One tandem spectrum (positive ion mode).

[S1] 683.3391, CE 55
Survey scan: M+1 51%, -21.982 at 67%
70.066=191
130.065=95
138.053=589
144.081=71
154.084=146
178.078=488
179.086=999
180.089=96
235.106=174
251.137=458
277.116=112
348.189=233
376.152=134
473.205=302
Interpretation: Small ions: 130.065 C9H8N+, 70.066 C4H8N+. Formula: undetermined. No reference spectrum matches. Eluted at 9.9 min.

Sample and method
Species: Bacteroides fragilis
Mass spectrometer: Thermo Q-Exactive HF
Preparation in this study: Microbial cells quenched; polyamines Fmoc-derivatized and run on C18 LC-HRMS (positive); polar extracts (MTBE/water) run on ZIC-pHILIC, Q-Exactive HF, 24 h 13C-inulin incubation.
Run details: treatment: 13C-labelled inulin tracer; method: Fmoc-derivatization-LC-HRMS; strain: ATCC 25285; material: microbial cells; time: 24 h
Title: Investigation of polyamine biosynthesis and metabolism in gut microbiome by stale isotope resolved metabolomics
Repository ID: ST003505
